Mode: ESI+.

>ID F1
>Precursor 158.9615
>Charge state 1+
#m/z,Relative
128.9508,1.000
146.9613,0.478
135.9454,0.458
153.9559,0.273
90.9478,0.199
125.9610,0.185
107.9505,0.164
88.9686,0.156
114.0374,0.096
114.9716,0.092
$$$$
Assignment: Reads as inorganic or metal-containing ion. Estimated probability 0.80. Elutes at 1.8 min.

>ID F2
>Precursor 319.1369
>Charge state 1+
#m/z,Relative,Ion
319.1351,1.000,C12H24NaO8+ (precursor)
157.0838,0.111,C6H14NaO3+ loss of C6H10O5
173.0785,0.048,C6H14NaO4+ loss of C6H10O4
301.1175,0.031,
125.0598,0.020,C7H9O2+ loss of C5H15NaO6
123.0804,0.017,C8H11O+ loss of C4H13NaO7
301.1517,0.012,
138.0911,0.011,
275.1420,0.011,
110.0599,0.011,
$$$$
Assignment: Tentative composition C12H24NaO8+. Estimated probability 0.55. Elutes at 2.1 min.

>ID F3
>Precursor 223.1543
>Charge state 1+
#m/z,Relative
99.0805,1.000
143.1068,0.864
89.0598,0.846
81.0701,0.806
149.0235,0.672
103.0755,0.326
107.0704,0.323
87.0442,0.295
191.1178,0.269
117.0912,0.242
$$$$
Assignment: Formula candidates: C10H23O5+, score 0.70. If right, neutral C10H22O5, [M+H]+. Under C10H23O5+: main product ions: 143.1068 C8H15O2+, 117.0912 C6H13O2+, 107.0704 C4H11O3+, 103.0755 C5H11O2+, 99.0805 C6H11O+, 89.0598 C4H9O2+, 87.0442 C4H7O2+, 81.0701 C6H9+. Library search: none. Elutes at 3.3 min.

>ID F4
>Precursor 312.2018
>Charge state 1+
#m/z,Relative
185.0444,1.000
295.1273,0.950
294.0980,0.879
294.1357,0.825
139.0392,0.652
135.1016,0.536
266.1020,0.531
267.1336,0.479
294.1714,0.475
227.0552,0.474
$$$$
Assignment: Tentative composition C13H30NO7+. This spectrum alone may not be enough to confirm it. Elutes at 2.6 min.

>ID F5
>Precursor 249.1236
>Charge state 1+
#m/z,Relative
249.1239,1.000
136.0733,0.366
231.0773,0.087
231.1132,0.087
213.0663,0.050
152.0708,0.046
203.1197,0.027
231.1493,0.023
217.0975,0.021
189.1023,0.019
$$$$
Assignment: Tentative composition C13H17N2O3+. Elutes at 2.7 min.

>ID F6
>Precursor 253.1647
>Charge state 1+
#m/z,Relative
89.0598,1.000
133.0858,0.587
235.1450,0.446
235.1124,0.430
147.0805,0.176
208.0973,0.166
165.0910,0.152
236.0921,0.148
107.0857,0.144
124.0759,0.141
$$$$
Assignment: Small ions: 133.0858 C6H13O3+, 124.0759 C7H10NO+, 89.0598 C4H9O2+. Possible markers: 133.0858 (polyethylene glycol unit), 89.0598 (polyethylene glycol unit). Formula: undetermined. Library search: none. Elutes at 3.2 min.

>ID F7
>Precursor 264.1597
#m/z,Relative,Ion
264.1596,1.000,C15H22NO3+ (precursor)
246.1117,0.108,
178.0859,0.044,C10H12NO2+ loss of C5H10O
246.1501,0.035,
218.1177,0.032,C13H16NO2+ loss of C2H6O
179.0943,0.030,C10H13NO2+•
228.1022,0.029,
190.1225,0.029,C12H16NO+ loss of C3H6O2
140.0706,0.025,C7H10NO2+ loss of C8H12O
204.1022,0.017,C12H14NO2+ loss of C3H8O
$$$$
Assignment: Composition C15H22NO3+; not identified further. Estimated probability 0.91. Elutes at 2.8 min.

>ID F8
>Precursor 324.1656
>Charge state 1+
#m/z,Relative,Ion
292.1392,1.000,C12H22NO7+ loss of CH4O
116.0707,0.982,C5H10NO2+
306.1383,0.412,
307.1285,0.388,
252.1238,0.387,C13H18NO4+ loss of H8O4
279.1339,0.354,
85.0287,0.340,C4H5O2+
169.0501,0.280,C8H9O4+ loss of C5H17NO4
306.1011,0.274,
306.1722,0.243,
$$$$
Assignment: Tentative composition C13H26NO8+. This ion alone may not settle the call. Estimated probability 0.69. Elutes at 1.9 min.

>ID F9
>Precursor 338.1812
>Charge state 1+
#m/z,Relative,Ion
306.1548,1.000,C13H24NO7+ loss of CH4O
130.0862,0.746,C6H12NO2+
84.0446,0.735,C4H6NO+
104.0708,0.546,C4H10NO2+
160.0972,0.521,C7H14NO3+ loss of C7H14O5
146.0809,0.390,C6H12NO3+ loss of C8H16O5
98.0600,0.320,C5H8NO+
128.0708,0.258,C6H10NO2+
88.0760,0.255,C4H10NO+
144.1019,0.234,C7H14NO2+ loss of C7H14O6
$$$$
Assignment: Likely formula C14H27NO8 ([M+H]+, ion C14H28NO8+). Estimated probability 0.81. Elutes at 2.1 min.

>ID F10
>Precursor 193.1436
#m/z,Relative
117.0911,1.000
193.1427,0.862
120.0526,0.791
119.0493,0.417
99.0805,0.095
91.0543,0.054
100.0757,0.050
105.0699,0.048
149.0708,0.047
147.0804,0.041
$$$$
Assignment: Likely formula C9H20O4 ([M+H]+, ion C9H21O4+). Elutes at 3.3 min.

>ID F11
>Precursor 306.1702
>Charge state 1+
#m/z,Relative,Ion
306.1704,1.000,C17H24NO4+ (precursor)
274.1458,0.137,
96.0808,0.132,C6H10N+
130.0862,0.048,C6H12NO2+ loss of C11H12O2
256.1337,0.021,C16H18NO2+ loss of CH6O2
87.0441,0.021,C4H7O2+
228.1381,0.019,C15H18NO+ loss of C2H6O3
181.0495,0.018,C9H9O4+ loss of C8H15N
116.0704,0.015,C5H10NO2+ loss of C12H14O2
88.0758,0.013,C4H10NO+
$$$$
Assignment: Composition C17H24NO4+; not identified further. Estimated probability 0.90. Elutes at 2.0 min.

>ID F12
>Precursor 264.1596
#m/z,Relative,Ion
264.1596,1.000,C15H22NO3+ (precursor)
246.1117,0.112,
218.1176,0.041,C13H16NO2+ loss of C2H6O
246.1497,0.035,C15H20NO2+ loss of H2O
190.1231,0.032,C12H16NO+ loss of C3H6O2
128.0705,0.027,C6H10NO2+ loss of C9H12O
111.0441,0.024,C6H7O2+ loss of C9H15NO
232.1180,0.021,
130.0861,0.018,C6H12NO2+ loss of C9H10O
214.0711,0.018,
$$$$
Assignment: Tentative composition C15H22NO3+. Estimated probability 0.81. Elutes at 2.5 min.

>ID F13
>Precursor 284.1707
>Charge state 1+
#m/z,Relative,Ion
135.1015,1.000,C6H15O3+ loss of C5H11NO4
185.1285,0.351,
89.0598,0.216,C4H9O2+ loss of C7H17NO5
240.1498,0.198,
100.0757,0.195,C5H10NO+ loss of C6H16O6
141.1022,0.154,
266.1011,0.103,
223.1232,0.088,
266.1768,0.080,
99.0917,0.080,
$$$$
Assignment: Tentative composition C11H26NO7+. Estimated probability 0.54. Elutes at 2.7 min.

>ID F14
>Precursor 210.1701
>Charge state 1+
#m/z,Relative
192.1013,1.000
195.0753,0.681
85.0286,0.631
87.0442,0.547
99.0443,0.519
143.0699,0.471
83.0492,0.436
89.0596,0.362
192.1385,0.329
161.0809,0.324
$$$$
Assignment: Tentative composition C9H24NO4+. This spectrum alone may not be enough to confirm it. Elutes at 1.9 min.

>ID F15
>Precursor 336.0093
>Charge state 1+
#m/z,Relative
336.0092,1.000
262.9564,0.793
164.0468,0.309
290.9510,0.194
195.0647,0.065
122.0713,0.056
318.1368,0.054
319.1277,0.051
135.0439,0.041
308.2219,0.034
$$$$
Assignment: Neutral losses: C2H7N to 290.9510. Small ions: 122.0713 C6H8N3+. Formula candidates: C15H11ClNO4S+, score 0.11. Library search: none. Elutes at 2.9 min.

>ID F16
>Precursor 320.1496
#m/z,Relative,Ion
320.1500,1.000,C17H22NO5+ (precursor)
230.1542,0.245,C15H20NO+ loss of C2H2O4
206.0500,0.205,
258.1487,0.113,C16H20NO2+ loss of CH2O3
276.1610,0.045,
202.1231,0.036,C13H16NO+ loss of C4H6O4
302.1458,0.029,
256.1338,0.023,C16H18NO2+ loss of CH2O2 + H2O
302.1776,0.023,
303.1357,0.022,
$$$$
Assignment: Tentative composition C17H22NO5+. Estimated probability 0.80. Elutes at 2.5 min.

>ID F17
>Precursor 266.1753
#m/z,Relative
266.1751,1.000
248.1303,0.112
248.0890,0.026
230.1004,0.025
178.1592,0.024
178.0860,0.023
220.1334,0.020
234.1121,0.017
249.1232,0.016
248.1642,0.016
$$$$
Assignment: Tentative composition C15H24NO3+. Elutes at 2.8 min.

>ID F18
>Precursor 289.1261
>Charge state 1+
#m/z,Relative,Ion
289.1251,1.000,C11H22NaO7+ (precursor)
157.0837,0.172,C6H14NaO3+ loss of C5H8O4
155.1178,0.044,
271.1085,0.020,
241.1228,0.013,
199.1109,0.012,
113.0597,0.011,C6H9O2+ loss of C5H13NaO5
271.0728,0.010,
200.0916,0.010,
130.0864,0.009,
$$$$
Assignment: Tentative composition C11H22NaO7+. This ion alone may not settle the call. Estimated probability 0.74. Elutes at 2.7 min.

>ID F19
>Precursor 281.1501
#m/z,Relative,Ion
281.1501,1.000,C14H21N2O4+ (precursor)
123.0791,0.406,
263.1393,0.272,C14H19N2O3+ loss of H2O
245.1288,0.271,C14H17N2O2+ loss of 2 H2O
122.0713,0.137,
165.0775,0.056,C9H11NO2+•
81.0449,0.029,C4H5N2+
263.1044,0.018,
$$$$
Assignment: Composition C14H21N2O4+; not identified further. Estimated probability 1.00. Elutes at 2.0 min.

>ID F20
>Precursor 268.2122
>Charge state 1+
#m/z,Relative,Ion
223.1544,1.000,C10H23O5+ loss of C2H7N
103.0754,0.835,C5H11O2+ loss of C7H19NO3
89.0598,0.627,C4H9O2+ loss of C8H21NO3
147.1017,0.411,C7H15O3+ loss of C5H15NO2
250.1807,0.110,
250.1443,0.103,
101.0600,0.101,C5H9O2+ loss of C7H21NO3
161.1175,0.088,
250.1066,0.087,
232.1336,0.076,
$$$$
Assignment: Likely formula C12H26O5 ([M+NH4]+, ion C12H30NO5+). Likely class: Organooxygen compounds. Estimated probability 0.86. Elutes at 3.3 min.

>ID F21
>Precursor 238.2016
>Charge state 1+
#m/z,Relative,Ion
117.0911,1.000,C6H13O2+ loss of C5H15NO2
193.1436,0.979,C9H21O4+ loss of C2H7N
220.0976,0.302,
220.1326,0.221,
164.1070,0.160,
192.1015,0.158,
99.0441,0.136,C5H7O2+ loss of C6H21NO2
206.0818,0.136,
95.0857,0.128,C7H11+ loss of C4H17NO4
175.1330,0.127,C9H19O3+ loss of C2H9NO
$$$$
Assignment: Likely formula C11H24O4 ([M+NH4]+, ion C11H28NO4+). Estimated probability 0.84. Elutes at 3.4 min.

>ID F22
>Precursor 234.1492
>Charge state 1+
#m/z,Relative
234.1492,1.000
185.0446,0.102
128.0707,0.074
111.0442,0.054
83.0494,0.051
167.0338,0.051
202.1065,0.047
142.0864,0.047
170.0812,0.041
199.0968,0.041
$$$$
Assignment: Composition C14H20NO2+; not identified further. A better scan would help confirm this. Elutes at 2.0 min.

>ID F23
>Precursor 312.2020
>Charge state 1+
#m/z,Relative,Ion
117.0547,1.000,C5H9O3+ loss of C8H21NO4
267.1443,0.608,C11H23O7+ loss of C2H7N
133.0860,0.232,C6H13O3+ loss of C7H17NO4
89.0598,0.182,C4H9O2+
266.1388,0.161,
161.0811,0.101,C7H13O4+ loss of C6H17NO3
294.1345,0.073,
248.1280,0.069,
294.0982,0.051,
161.0963,0.050,C11H13O+ loss of C2H17NO6
$$$$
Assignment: Likely formula C13H26O7 ([M+NH4]+, ion C13H30NO7+). Estimated probability 0.74. Elutes at 3.4 min.

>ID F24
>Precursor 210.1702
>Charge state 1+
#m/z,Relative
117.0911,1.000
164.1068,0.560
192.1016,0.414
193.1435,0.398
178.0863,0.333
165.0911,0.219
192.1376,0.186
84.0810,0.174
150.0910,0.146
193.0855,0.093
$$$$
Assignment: Likely formula C9H20O4 ([M+NH4]+, ion C9H24NO4+). Elutes at 3.4 min.

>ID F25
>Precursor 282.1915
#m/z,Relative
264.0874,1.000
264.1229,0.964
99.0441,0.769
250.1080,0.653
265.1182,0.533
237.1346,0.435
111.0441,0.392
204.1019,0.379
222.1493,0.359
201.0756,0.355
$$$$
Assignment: Composition C12H28NO6+; not identified further. A better scan would help confirm this. Elutes at 3.4 min.

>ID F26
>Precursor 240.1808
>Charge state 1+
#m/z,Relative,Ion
195.1227,1.000,C8H19O5+ loss of C2H7N
89.0598,0.483,C4H9O2+ loss of C6H17NO3
133.0859,0.305,
177.1122,0.062,C8H17O4+ loss of C2H9NO
151.0965,0.051,C6H15O4+ loss of C4H11NO
107.0703,0.050,C4H11O3+ loss of C6H15NO2
$$$$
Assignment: [M+NH4]+ of C10H22O5, probably 3,6,9,12-Tetraoxatetradecan-1-ol, CCOCCOCCOCCOCCO. Estimated probability 0.73. Elutes at 1.9 min.
Possible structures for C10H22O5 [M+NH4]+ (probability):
3,6,9,12-Tetraoxatetradecan-1-ol, CCOCCOCCOCCOCCO, p=0.73
other, p=0.27

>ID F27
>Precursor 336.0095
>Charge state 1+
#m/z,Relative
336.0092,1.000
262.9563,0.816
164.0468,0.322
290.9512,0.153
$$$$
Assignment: Neutral losses: C2H7N to 290.9512. Formula candidates: C8H12NNaO10P+, score 0.41; C15H11ClNO4S+, score 0.10. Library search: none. Elutes at 2.8 min.

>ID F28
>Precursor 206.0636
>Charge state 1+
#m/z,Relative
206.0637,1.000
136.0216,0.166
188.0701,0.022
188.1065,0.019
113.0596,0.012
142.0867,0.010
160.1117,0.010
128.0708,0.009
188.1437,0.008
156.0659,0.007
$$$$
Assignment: Formula candidates: C11H12NOS+, score 0.53. If right, neutral C11H11NOS, [M+H]+. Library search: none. Elutes at 1.8 min.

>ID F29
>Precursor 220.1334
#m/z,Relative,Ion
220.1332,1.000,C13H18NO2+ (precursor)
136.0215,0.061,
202.0850,0.032,
174.1273,0.023,C12H16N+ loss of CH2O2
202.1219,0.019,C13H16NO+ loss of H2O
174.0912,0.016,C11H12NO+ loss of C2H6O
85.0647,0.013,C5H9O+ loss of C8H9NO
113.0593,0.011,C6H9O2+ loss of C7H9N
128.0703,0.011,C6H10NO2+ loss of C7H8
83.0492,0.010,C5H7O+ loss of C8H11NO
$$$$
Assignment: Likely formula C13H17NO2 ([M+H]+, ion C13H18NO2+). Estimated probability 0.86. Elutes at 2.5 min.
Possible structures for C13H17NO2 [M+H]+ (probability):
alminoprofen, C=C(C)CNc1ccc(C(C)C(=O)O)cc1, p=0.04
Pethidinic acid, CN1CCC(C(=O)O)(c2ccccc2)CC1, p=0.04
O=C1C=C2CCC3CC2(O1)C1CCCCN31, p=0.03
other, p=0.89

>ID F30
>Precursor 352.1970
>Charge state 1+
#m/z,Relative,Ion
174.1125,1.000,C8H16NO3+ loss of C7H14O5
160.0969,0.556,C7H14NO3+ loss of C8H16O5
320.1701,0.352,C14H26NO7+ loss of CH4O
88.0757,0.206,C4H10NO+
192.1231,0.165,C8H18NO4+ loss of C7H12O4
98.0600,0.148,C5H8NO+
144.1020,0.146,C7H14NO2+
142.0861,0.138,C7H12NO2+
112.0756,0.109,C6H10NO+
114.0915,0.108,C6H12NO+
$$$$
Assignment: Likely formula C15H29NO8 ([M+H]+, ion C15H30NO8+). Estimated probability 0.73. Elutes at 2.0 min.

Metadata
Source given for the study: environmental samples
MS platform: Q Exactive
Preparation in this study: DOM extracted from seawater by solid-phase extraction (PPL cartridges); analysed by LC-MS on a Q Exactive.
Setting: coral reef
Material: coral reef seawater dissolved organic matter
Method: Q Exactive LC-MS
Extract: solid-phase extraction (PPL)
Project: DOM - Curacao Coral Reef
MassIVE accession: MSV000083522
